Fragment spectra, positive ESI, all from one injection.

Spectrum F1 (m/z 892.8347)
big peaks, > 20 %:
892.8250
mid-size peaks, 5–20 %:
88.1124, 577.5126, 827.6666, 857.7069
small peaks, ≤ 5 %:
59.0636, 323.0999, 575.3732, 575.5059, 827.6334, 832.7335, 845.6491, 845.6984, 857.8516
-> Tentative composition C56H110NO6+. A better scan would help confirm this. Eluted at 10.4 min.

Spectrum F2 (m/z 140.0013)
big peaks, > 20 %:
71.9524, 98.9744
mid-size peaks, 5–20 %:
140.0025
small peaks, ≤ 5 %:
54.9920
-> Reads as inorganic or metal-containing ion. Confidence 0.80. Eluted at 11.4 min.

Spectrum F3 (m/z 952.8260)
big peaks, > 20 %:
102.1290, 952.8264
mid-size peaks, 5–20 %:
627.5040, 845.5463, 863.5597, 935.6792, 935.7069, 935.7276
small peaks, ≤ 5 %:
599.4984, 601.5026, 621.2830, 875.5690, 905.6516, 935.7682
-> Tentative composition C61H110NO6+. A better scan would help confirm this. Eluted at 9.8 min.

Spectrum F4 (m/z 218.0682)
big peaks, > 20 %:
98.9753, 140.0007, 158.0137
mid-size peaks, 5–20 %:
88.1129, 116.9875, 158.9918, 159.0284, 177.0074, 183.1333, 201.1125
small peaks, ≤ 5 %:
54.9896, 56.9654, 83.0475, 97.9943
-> Likely calcium adduct ion: CaC5H17NO4Na+. Confidence 0.55. Eluted at 9.7 min.

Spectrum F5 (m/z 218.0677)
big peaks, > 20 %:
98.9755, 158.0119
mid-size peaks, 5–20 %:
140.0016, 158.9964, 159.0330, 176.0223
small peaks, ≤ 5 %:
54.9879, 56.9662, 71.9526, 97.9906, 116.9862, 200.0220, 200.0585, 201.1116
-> Likely calcium adduct ion: CaC5H17NO4Na+. Confidence 0.55. Eluted at 16.8 min.

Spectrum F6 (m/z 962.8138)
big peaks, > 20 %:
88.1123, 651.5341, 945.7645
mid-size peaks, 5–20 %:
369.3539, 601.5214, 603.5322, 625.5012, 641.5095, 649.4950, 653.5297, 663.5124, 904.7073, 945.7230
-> Tentative composition C62H108NO6+. Confidence 0.57. Eluted at 9.7 min.
Peaks: 603.5322 C39H71O4+; 641.5095 C41H69O5+; 651.5341 C43H71O4+

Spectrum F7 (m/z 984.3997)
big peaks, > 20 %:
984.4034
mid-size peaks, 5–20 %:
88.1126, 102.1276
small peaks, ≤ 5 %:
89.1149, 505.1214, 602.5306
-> Fragments with one fitting formula: 102.1276 C6H16N+, 88.1126 C5H14N+. Eluted at 10.5 min.

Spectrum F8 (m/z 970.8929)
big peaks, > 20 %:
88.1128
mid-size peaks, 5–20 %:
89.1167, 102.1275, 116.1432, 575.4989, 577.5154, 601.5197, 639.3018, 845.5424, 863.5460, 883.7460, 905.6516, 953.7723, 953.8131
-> Fragments with one fitting formula: 116.1432 C7H18N+, 102.1275 C6H16N+, 88.1128 C5H14N+. Eluted at 10.4 min.

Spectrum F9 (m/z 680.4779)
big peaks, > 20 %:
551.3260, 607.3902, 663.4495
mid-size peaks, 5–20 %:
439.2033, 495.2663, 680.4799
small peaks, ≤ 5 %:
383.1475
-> Likely Tris(2,4-di-tert-butylphenyl)phosphate, CC(C)(C)c1ccc(OP(=O)(Oc2ccc(C(C)(C)C)cc2C(C)(C)C)Oc2ccc(C(C)(C)C)cc2C(C)(C)C)c(C(C)(C)C)c1 or a close isomer (C42H63O4P, [M+NH4]+). Confidence 0.78. Eluted at 17.6 min.
Candidates for C42H63O4P [M+NH4]+, with the chance of each: Tris(2,4-di-tert-butylphenyl)phosphate, CC(C)(C)c1ccc(OP(=O)(Oc2ccc(C(C)(C)C)cc2C(C)(C)C)Oc2ccc(C(C)(C)C)cc2C(C)(C)C)c(C(C)(C)C)c1 0.36; tris(3,5-ditert-butylphenyl) phosphate, CC(C)(C)c1cc(OP(=O)(Oc2cc(C(C)(C)C)cc(C(C)(C)C)c2)Oc2cc(C(C)(C)C)cc(C(C)(C)C)c2)cc(C(C)(C)C)c1 0.04; not listed 0.60
Peaks: 439.2033 C26H32O4P+; 495.2663 C30H40O4P+ (loss of C12H27N); 551.3260 C34H48O4P+ (loss of C8H19N); 607.3902 C38H56O4P+ (loss of C4H11N); 663.4495 C42H64O4P+ (loss of NH3); 680.4799 C42H67NO4P+ (precursor)

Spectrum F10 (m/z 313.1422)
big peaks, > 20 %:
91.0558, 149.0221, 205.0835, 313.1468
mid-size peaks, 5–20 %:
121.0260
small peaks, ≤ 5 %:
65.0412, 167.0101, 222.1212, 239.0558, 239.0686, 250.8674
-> Tentative composition C19H21O4+. This spectrum alone may not be enough to confirm it. Eluted at 18.2 min.

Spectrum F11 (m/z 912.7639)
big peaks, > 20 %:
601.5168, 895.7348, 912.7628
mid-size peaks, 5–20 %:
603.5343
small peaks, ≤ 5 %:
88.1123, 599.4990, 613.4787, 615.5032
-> Tentative composition C57H102NO7+. Eluted at 9.8 min.
Peaks: 599.4990 C39H67O4+; 601.5168 C39H69O4+; 603.5343 C39H71O4+; 895.7348 C57H99O7+ (loss of NH3); 912.7628 C57H102NO7+ (precursor)

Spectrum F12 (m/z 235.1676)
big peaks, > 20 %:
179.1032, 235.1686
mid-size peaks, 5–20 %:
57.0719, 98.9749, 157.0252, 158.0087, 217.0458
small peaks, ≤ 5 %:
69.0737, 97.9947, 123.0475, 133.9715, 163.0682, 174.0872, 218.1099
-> Tentative composition C15H23O2+. This spectrum alone may not be enough to confirm it. Eluted at 11.7 min.

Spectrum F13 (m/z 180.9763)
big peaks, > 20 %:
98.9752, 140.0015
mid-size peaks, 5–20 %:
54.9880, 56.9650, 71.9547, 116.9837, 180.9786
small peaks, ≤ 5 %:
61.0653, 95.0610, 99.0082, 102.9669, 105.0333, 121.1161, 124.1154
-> Reads as inorganic or metal-containing ion. Confidence 0.80. Eluted at 18.0 min.

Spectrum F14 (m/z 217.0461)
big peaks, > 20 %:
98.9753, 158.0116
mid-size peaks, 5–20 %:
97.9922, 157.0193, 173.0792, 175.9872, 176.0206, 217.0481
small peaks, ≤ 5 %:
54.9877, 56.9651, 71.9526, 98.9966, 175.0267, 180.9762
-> Likely calcium adduct ion: CaC4H14N2O4Na+. Confidence 0.58. Eluted at 11.9 min.

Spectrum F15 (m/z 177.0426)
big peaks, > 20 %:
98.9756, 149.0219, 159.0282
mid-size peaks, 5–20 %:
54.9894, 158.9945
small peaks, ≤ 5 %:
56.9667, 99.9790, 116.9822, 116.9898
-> Reads as metal adduct ion. Confidence 0.84. Eluted at 11.7 min.

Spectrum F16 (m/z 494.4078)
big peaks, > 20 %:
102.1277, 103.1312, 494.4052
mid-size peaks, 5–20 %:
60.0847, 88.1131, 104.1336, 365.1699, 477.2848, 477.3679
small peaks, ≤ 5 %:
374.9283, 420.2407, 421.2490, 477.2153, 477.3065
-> Fragments with one fitting formula: 102.1277 C6H16N+, 88.1131 C5H14N+. Eluted at 11.3 min.

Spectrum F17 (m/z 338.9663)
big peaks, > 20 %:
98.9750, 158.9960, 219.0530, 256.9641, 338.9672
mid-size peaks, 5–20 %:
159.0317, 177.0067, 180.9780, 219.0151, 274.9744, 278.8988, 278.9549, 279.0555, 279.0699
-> Reads as inorganic or metal-containing ion. Confidence 0.80. Eluted at 16.9 min.

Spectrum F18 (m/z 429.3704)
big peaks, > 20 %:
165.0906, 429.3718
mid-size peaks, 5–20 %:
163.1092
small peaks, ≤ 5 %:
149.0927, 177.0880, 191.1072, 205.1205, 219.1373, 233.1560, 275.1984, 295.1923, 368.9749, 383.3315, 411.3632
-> Formula candidates: C29H49O2+ 0.85; C24H49N2O4+ 0.12. Under C29H49O2+: peaks explained: 411.3632 C29H47O+, 383.3315 C27H43O+, 275.1984 C18H27O2+, 219.1373 C14H19O2+, 191.1072 C12H15O2+, 165.0906 C10H13O2+. Eluted at 11.7 min.

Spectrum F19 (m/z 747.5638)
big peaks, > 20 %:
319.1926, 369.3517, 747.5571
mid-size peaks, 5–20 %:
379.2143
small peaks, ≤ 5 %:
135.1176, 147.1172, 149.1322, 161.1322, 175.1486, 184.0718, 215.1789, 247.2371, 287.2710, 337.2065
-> Fragments with one fitting formula: 161.1322 C12H17+. Formula candidates: C40H80N2O8P+ 0.21. Eluted at 10.7 min.

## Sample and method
Method: positive mode
Run type: pooled QC
Title: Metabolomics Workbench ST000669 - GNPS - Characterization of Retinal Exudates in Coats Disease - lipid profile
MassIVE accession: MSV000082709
